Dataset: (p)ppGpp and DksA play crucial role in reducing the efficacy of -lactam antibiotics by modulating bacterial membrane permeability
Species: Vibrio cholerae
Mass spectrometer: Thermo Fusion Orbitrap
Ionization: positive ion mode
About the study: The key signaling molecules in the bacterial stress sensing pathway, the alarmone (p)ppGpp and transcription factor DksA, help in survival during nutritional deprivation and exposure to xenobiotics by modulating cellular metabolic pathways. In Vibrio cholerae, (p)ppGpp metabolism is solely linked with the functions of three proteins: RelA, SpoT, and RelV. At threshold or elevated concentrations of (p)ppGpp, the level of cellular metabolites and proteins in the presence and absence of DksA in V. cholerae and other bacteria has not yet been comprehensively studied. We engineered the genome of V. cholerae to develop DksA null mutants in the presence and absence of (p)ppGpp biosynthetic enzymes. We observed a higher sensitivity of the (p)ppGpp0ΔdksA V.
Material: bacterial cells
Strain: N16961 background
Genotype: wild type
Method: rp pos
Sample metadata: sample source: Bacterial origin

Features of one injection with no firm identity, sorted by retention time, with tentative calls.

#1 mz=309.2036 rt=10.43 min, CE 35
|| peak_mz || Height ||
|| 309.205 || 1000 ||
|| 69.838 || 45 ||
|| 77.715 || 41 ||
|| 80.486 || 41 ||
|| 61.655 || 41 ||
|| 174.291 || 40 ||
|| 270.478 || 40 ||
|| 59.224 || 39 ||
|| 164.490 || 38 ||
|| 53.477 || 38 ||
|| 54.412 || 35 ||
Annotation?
Composition C16H30NaO4+; not identified further. This scan alone may not settle the call.

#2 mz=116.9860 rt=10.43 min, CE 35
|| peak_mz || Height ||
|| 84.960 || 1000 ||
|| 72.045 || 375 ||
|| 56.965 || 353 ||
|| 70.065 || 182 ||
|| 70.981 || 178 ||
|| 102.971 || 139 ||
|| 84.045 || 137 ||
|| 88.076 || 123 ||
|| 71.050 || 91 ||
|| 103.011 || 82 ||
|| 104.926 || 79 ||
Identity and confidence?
Reads as inorganic or metal-containing ion. This scan alone may not settle the call.

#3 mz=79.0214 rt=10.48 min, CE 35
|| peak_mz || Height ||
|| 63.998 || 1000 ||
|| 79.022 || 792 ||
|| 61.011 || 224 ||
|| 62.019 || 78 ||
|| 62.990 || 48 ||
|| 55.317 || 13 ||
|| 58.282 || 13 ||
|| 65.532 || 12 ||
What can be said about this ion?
Dimethyl sulfoxide, C[S+](C)[O-]; C2H6OS, [M+H]+. No standard was run.
Fragment ions: 61.011 = C2H5S+ | 62.990 = CH3OS+ | 79.022 = precursor
Structure candidates for C2H6OS [M+H]+, most likely first: Dimethyl sulfoxide, C[S+](C)[O-]: 0.90 | none of these: 0.10

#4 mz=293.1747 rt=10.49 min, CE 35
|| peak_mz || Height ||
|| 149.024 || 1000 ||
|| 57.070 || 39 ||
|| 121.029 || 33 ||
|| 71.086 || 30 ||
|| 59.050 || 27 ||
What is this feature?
[M+H]+ of C17H24O4; a weak lead is 2-nonoxycarbonylbenzoic acid, CCCCCCCCCOC(=O)c1ccccc1C(=O)O or something close to it. Likely class: Benzene and substituted derivatives.
Fragment ions: 149.024 = C8H5O3+
Structure candidates for C17H24O4 [M+H]+, most likely first: monoisononyl phthalate, CC(C)CCCCCCOC(=O)c1ccccc1C(=O)O: 0.18 | 2-nonoxycarbonylbenzoic acid, CCCCCCCCCOC(=O)c1ccccc1C(=O)O: 0.17 | none of these: 0.65

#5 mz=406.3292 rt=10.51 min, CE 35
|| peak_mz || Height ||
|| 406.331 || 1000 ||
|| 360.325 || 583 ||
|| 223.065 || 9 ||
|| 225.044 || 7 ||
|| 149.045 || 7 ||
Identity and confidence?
Best ion formula, uncertain: C23H45NNaO3+.
Fragment ions: 360.325 = C22H43NNaO+ | 406.331 = precursor
Structure candidates for C23H45NO3 [M+Na]+, most likely first: Serinolamide A, CCCCCCCCCCCCCC=CCCC(=O)N(C)C(CO)COC: 0.15 | none of these: 0.85

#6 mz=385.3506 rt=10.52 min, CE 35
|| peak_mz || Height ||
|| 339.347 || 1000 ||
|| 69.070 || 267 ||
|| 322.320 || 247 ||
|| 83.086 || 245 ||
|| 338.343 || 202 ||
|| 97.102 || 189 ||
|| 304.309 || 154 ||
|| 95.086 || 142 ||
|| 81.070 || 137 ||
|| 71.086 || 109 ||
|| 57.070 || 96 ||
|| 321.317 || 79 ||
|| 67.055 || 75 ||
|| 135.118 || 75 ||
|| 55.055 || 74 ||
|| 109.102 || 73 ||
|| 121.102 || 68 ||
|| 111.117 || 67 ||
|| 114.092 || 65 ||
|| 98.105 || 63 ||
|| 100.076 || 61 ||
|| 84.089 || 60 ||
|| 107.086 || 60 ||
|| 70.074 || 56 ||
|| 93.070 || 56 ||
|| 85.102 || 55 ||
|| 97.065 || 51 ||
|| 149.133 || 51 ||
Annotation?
Composition C23H46NO3+; not identified further. What was isolated is the M+1 isotope of that ion.

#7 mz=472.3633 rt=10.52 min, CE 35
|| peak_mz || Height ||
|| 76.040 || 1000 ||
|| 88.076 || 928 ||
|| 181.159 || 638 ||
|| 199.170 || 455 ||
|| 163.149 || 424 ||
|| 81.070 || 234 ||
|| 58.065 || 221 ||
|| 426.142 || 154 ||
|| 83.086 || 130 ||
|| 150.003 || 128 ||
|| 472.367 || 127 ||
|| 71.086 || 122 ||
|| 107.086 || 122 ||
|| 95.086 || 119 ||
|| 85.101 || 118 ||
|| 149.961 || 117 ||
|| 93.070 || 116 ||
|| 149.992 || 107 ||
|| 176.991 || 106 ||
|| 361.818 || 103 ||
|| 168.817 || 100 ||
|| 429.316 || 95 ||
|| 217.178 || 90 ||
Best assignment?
Best ion formula, uncertain: C26H50NO6+.
Fragment ions: 58.065 = C3H8N+ | 71.086 = C5H11+ | 76.040 = C2H6NO2+ | 81.070 = C6H9+ | 83.086 = C6H11+ | 85.101 = C6H13+ | 88.076 = C4H10NO+ | 93.070 = C7H9+ | 95.086 = C7H11+ | 107.086 = C8H11+ | 163.149 = C12H19+ | 181.159 = C12H21O+ | 199.170 = C12H23O2+ | 472.367 = precursor

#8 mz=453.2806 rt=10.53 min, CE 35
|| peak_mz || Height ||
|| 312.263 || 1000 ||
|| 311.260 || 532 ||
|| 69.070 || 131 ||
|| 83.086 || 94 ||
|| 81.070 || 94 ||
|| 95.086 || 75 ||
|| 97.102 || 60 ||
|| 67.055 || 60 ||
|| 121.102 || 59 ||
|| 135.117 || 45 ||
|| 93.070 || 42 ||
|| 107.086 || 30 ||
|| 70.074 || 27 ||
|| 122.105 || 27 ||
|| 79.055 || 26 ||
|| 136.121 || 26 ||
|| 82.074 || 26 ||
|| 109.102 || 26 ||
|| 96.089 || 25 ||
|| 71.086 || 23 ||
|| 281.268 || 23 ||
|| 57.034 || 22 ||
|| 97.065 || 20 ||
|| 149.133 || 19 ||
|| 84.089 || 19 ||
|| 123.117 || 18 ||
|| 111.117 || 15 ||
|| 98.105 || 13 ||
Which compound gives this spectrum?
Composition C21H43NO7P+; not identified further. What was isolated is the M+1 isotope of that ion.

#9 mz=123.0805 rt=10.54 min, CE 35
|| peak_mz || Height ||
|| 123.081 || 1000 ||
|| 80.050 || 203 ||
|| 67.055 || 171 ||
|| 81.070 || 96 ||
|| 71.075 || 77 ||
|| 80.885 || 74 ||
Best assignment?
Best ion formula, uncertain: C8H11O+.

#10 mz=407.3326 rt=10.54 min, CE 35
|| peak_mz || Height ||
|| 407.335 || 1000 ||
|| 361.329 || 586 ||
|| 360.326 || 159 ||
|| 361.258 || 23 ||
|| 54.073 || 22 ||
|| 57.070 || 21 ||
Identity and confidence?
Composition C23H45NNaO3+; not identified further. What was isolated is the M+1 isotope of that ion.

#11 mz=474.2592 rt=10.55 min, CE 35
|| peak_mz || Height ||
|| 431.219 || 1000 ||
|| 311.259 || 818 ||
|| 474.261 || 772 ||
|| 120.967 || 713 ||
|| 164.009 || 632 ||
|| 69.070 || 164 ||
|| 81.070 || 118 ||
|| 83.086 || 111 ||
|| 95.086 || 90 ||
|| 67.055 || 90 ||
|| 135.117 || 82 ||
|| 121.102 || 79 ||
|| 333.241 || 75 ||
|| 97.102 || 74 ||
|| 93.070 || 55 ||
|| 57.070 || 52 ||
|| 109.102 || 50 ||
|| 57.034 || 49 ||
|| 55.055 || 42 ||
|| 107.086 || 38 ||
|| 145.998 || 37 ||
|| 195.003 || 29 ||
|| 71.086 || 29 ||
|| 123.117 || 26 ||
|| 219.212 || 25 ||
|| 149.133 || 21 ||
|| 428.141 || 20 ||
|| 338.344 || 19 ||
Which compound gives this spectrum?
A weak lead: LPE 16:1, C21H42NO7P, [M+Na]+. This ion alone may not settle the call.
Fragment ions: 55.055 = C4H7+ | 57.034 = C3H5O+ | 57.070 = C4H9+ | 67.055 = C5H7+ | 69.070 = C5H9+ | 81.070 = C6H9+ | 83.086 = C6H11+ | 93.070 = C7H9+ | 95.086 = C7H11+ | 97.102 = C7H13+ | 109.102 = C8H13+ | 121.102 = C9H13+ | 135.117 = C10H15+ | 164.009 = C2H8NNaO4P+ | 311.259 = C19H35O3+ | 333.241 = C19H34NaO3+ | 431.219 = C19H37NaO7P+ | 474.261 = precursor

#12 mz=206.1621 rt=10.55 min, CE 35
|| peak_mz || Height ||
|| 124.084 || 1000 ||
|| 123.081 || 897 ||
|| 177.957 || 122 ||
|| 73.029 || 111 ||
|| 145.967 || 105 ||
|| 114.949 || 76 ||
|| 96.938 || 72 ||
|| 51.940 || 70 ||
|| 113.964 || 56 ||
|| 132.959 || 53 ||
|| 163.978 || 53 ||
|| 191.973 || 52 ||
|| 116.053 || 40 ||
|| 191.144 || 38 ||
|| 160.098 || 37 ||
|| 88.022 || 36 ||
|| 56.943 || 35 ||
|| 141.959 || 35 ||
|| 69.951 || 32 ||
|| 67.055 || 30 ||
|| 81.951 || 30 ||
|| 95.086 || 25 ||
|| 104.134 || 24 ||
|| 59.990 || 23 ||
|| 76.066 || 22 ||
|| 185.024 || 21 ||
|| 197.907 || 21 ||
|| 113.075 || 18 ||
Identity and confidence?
Composition C14H21O+; not identified further. What was isolated is the M+1 isotope of that ion.

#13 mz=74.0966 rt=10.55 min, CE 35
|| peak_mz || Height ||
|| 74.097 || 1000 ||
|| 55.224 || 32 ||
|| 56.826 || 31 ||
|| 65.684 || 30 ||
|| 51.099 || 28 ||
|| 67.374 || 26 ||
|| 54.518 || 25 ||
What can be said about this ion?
Best ion formula, uncertain: C4H12N+. This scan alone may not settle the call.

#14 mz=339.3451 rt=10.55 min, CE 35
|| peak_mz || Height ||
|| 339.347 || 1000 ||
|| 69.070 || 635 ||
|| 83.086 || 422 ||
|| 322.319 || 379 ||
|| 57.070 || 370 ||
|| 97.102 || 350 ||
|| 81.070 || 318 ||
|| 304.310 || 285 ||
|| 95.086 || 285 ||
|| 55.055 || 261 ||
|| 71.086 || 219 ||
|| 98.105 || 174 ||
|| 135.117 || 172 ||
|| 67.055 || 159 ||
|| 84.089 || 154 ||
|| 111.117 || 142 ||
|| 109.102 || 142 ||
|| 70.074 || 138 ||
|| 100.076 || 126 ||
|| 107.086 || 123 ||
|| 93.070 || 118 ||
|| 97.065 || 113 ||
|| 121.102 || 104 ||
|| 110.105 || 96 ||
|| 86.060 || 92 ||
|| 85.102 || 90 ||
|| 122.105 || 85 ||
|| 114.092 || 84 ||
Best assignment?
[M+H]+ of FA 22:1 amide, C22H43NO. What was isolated is the M+1 isotope of that ion.

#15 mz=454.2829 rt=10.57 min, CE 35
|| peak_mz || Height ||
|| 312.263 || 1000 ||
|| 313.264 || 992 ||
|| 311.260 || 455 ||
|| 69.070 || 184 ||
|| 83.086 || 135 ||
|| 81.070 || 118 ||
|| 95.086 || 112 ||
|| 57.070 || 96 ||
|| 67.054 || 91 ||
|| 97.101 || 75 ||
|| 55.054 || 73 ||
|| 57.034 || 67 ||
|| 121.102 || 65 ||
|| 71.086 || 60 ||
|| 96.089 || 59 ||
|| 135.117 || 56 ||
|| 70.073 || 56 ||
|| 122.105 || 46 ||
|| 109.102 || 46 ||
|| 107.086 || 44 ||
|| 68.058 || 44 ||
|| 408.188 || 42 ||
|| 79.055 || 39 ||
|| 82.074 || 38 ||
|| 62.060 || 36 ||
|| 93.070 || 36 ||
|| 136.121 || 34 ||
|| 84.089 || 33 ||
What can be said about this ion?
Precursor loses C2H8NO4P to 313.264. By mass alone: 135.117 C10H15+, 121.102 C9H13+, 97.101 C7H13+, 95.086 C7H11+, 83.086 C6H11+, 81.070 C6H9+, 71.086 C5H11+, 69.070 C5H9+, 67.054 C5H7+, 57.070 C4H9+, 57.034 C3H5O+, 55.054 C4H7+. Formula: undetermined. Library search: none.
